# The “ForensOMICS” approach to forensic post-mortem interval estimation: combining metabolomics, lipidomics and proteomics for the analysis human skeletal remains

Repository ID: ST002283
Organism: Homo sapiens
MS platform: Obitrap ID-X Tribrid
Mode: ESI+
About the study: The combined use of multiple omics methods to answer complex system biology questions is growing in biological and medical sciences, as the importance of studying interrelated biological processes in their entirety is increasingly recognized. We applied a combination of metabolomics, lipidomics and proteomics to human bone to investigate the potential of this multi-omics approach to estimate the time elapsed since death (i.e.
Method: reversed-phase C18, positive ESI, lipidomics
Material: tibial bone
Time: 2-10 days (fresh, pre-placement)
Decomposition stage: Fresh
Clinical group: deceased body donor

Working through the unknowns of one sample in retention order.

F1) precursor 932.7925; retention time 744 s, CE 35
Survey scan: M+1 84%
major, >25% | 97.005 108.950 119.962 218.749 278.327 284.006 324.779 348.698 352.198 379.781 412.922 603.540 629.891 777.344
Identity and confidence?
The ion is C57H106NO8+. A better scan would help confirm this. Much of the strong signal is not assigned to this ion.

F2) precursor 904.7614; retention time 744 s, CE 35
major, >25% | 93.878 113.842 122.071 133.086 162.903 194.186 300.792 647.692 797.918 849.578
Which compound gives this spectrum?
Ion formula probably C55H102NO8+. A better scan would help confirm this. Much of the strong signal is not assigned to this ion.

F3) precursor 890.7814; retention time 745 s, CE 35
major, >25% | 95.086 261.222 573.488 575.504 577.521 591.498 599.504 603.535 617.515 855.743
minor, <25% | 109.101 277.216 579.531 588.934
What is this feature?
Ion C55H104NO7+, likely [M+NH4]+ of C55H100O7; structure open. Class: Glycerolipids.
Fragment ions: 855.743 C55H99O6+ (H2O + NH3 lost); 617.515 C39H69O5+; 603.535 C39H71O4+; 591.498 C37H67O5+; 577.521 C37H69O4+; 575.504 C37H67O4+; 573.488 C37H65O4+; 277.216 C18H29O2+; 261.222 C18H29O+; 109.101 C8H13+; 95.086 C7H11+

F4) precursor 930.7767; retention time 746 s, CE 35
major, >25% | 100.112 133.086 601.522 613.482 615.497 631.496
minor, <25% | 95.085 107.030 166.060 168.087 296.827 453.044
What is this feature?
Ion formula probably C57H104NO8+. This spectrum alone may not be enough to confirm it.
Fragment ions: 631.496 C39H67O6+; 615.497 C39H67O5+; 613.482 C39H65O5+; 601.522 C39H69O4+; 168.087 C5H14NO5+; 95.085 C7H11+

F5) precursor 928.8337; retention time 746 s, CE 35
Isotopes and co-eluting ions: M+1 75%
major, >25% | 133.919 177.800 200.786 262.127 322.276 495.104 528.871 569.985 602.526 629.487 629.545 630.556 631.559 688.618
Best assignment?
The ion is C59H110NO6+.

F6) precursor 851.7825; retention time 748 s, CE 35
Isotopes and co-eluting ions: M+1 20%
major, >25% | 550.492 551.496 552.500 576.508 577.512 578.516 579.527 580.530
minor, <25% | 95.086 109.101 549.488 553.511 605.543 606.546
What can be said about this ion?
The ion is C52H103N2O6+. This ion alone may not settle the call.

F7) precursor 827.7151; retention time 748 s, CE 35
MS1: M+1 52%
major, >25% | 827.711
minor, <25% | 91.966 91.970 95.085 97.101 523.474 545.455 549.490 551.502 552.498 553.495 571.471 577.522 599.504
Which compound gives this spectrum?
Ion C51H96NaO6+, likely [M+Na]+ of C51H96O6; structure open. Class: Glycerolipids.
Fragment ions: 827.711 precursor; 577.522 C37H69O4+; 571.471 C35H64NaO4+; 553.495 C36H66NaO2+; 549.490 C35H65O4+; 523.474 C33H63O4+; 97.101 C7H13+; 95.085 C7H11+

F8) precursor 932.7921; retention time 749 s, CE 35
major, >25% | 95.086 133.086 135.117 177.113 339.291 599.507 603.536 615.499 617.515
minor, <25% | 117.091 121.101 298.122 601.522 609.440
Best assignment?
The ion is C57H106NO8+. Class: Glycerolipids. A better scan would help confirm this.
Fragment ions: 617.515 C39H69O5+; 615.499 C39H67O5+; 603.536 C39H71O4+; 601.522 C39H69O4+; 339.291 C24H37N+•; 135.117 C10H15+; 121.101 C9H13+; 117.091 C6H13O2+; 95.086 C7H11+

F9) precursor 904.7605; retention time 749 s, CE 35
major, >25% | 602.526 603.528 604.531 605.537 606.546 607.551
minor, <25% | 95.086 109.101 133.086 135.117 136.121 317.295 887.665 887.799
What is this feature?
Ion formula probably C55H102NO8+. A better scan would help confirm this.
Fragment ions: 606.546 C38H72NO4+; 605.537 C35H73O7+; 604.531 C38H70NO4+; 602.526 C39H70O4+•; 135.117 C10H15+; 109.101 C8H13+; 95.086 C7H11+

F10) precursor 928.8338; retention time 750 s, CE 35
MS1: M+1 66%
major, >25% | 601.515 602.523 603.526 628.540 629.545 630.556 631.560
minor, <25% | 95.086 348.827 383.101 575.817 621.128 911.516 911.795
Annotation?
The ion is C59H110NO6+.

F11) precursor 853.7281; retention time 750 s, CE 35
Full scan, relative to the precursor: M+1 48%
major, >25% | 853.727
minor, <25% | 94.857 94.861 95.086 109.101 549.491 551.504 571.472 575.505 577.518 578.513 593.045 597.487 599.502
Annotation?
Ion C53H98NaO6+, likely [M+Na]+ of C53H98O6; structure open. Class: Glycerolipids.
Fragment ions: 853.727 precursor; 597.487 C37H66NaO4+; 575.505 C37H67O4+; 551.504 C35H67O4+; 109.101 C8H13+; 95.086 C7H11+

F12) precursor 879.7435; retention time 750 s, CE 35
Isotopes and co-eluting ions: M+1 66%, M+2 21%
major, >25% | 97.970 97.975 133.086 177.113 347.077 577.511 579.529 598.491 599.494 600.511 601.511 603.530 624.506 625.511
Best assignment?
The ion is C55H100NaO6+. A better scan would help confirm this.

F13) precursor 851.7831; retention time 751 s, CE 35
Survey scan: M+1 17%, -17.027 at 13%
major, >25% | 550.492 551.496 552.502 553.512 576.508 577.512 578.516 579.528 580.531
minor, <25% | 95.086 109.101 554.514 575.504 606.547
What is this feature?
The ion is C52H103N2O6+. This ion alone may not settle the call.

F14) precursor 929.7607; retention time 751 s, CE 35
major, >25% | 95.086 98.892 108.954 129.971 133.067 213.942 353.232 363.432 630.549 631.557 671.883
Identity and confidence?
Ion formula probably C61H101O6+. A better scan would help confirm this.

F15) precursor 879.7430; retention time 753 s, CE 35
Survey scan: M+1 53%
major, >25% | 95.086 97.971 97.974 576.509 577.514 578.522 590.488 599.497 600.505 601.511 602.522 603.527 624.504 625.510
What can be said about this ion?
The ion is C55H100NaO6+. A better scan would help confirm this.

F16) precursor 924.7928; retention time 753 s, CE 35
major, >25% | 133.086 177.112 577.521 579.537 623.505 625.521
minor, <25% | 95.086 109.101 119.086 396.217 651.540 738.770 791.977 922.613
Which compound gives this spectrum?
Ion formula probably C55H106NO9+.
Fragment ions: 738.770 C48H100NO3+ (C7H6O6 lost); 651.540 C36H75O9+; 579.537 C37H71O4+; 577.521 C37H69O4+; 119.086 C9H11+; 109.101 C8H13+; 95.086 C7H11+

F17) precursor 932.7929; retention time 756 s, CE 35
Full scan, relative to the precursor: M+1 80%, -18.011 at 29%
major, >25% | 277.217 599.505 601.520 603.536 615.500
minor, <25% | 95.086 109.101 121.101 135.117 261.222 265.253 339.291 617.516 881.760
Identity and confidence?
Ion C57H106NO8+, likely [M+NH4]+ of C57H102O8; structure open.
Fragment ions: 617.516 C39H69O5+; 615.500 C39H67O5+; 603.536 C39H71O4+; 601.520 C39H69O4+; 599.505 C39H67O4+; 339.291 C21H39O3+; 277.217 C18H29O2+; 265.253 C18H33O+; 261.222 C18H29O+; 135.117 C10H15+; 121.101 C9H13+; 109.101 C8H13+; 95.086 C7H11+

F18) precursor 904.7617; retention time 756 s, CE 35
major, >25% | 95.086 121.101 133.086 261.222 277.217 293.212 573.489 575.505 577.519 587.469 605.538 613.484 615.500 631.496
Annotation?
Small ions: 121.101 C9H13+, 95.086 C7H11+. The spectrum may be mixed.

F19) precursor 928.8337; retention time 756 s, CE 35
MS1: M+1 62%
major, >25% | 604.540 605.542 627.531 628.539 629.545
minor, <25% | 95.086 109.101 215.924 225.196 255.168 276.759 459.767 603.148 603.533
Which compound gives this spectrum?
The ion is C59H110NO6+.

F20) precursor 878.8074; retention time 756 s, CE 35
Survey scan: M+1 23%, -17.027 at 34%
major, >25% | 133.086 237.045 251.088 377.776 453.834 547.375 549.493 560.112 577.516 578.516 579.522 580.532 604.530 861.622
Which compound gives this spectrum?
Ion formula probably C55H106NO6+. What was isolated is the M+2 isotope of that ion.

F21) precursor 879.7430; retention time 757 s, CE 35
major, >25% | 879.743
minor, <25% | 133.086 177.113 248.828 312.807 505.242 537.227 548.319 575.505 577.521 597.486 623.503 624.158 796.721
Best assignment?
Ion C55H100NaO6+, likely [M+Na]+ of C55H100O6; structure open. Class: Glycerolipids. A better scan would help confirm this. The spectrum may be mixed.
Fragment ions: 879.743 precursor; 623.503 C39H68NaO4+; 577.521 C37H69O4+; 575.505 C37H67O4+

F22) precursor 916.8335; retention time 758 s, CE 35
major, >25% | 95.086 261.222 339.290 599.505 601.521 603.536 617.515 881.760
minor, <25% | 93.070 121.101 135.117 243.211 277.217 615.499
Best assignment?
Ion formula probably C58H110NO6+. The spectrum may be mixed.
Fragment ions: 617.515 C39H69O5+; 603.536 C39H71O4+; 601.521 C39H69O4+; 339.290 C21H39O3+; 277.217 C18H29O2+; 261.222 C18H29O+; 243.211 C18H27+; 135.117 C10H15+; 121.101 C9H13+; 95.086 C7H11+; 93.070 C7H9+

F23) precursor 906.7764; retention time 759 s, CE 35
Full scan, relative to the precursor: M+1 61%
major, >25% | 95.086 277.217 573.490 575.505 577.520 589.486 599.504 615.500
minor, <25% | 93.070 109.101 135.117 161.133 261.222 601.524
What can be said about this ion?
Ion formula probably C55H104NO8+.
Fragment ions: 589.486 C37H65O5+; 577.520 C37H69O4+; 575.505 C37H67O4+; 573.490 C37H65O4+; 277.217 C18H29O2+; 261.222 C18H29O+; 161.133 C12H17+; 135.117 C10H15+; 109.101 C8H13+; 95.086 C7H11+; 93.070 C7H9+

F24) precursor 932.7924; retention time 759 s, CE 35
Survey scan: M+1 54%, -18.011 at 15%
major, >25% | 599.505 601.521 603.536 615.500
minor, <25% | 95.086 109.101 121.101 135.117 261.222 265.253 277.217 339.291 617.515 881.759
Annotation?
Ion C57H106NO8+, likely [M+NH4]+ of C57H102O8; structure open. Class: Glycerolipids.
Fragment ions: 617.515 C39H69O5+; 615.500 C39H67O5+; 603.536 C39H71O4+; 601.521 C39H69O4+; 599.505 C39H67O4+; 339.291 C21H39O3+; 277.217 C18H29O2+; 265.253 C18H33O+; 261.222 C18H29O+; 135.117 C10H15+; 121.101 C9H13+; 109.101 C8H13+; 95.086 C7H11+

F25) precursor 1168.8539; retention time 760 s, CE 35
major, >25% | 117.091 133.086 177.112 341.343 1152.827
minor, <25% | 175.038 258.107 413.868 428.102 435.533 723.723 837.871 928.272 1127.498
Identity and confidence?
Ion formula probably C58H122NO21+. A better scan would help confirm this.

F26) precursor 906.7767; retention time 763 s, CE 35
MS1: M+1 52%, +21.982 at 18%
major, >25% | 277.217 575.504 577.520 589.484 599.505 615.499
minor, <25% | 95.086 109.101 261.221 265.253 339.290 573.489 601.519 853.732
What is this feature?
Ion formula probably C55H104NO8+.
Fragment ions: 853.732 C55H97O6+ (2 H2O + NH3 lost); 601.519 C39H69O4+; 589.484 C37H65O5+; 577.520 C37H69O4+; 575.504 C37H67O4+; 573.489 C37H65O4+; 339.290 C21H39O3+; 277.217 C18H29O2+; 265.253 C18H33O+; 261.221 C18H29O+; 109.101 C8H13+; 95.086 C7H11+

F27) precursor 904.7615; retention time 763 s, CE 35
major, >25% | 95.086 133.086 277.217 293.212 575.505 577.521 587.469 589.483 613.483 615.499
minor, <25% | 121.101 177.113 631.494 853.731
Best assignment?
Small ions: 121.101 C9H13+, 95.086 C7H11+. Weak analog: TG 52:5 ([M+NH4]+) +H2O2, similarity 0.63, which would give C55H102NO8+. The spectrum may be mixed.

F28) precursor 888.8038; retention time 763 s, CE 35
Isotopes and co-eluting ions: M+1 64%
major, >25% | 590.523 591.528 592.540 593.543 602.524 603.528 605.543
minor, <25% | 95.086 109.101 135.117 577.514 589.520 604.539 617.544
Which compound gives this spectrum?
The ion is C56H106NO6+.

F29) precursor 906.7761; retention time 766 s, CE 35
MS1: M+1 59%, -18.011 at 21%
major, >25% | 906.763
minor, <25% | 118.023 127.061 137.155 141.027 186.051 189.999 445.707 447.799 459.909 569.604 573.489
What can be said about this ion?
The ion is C55H104NO8+. A better scan would help confirm this.
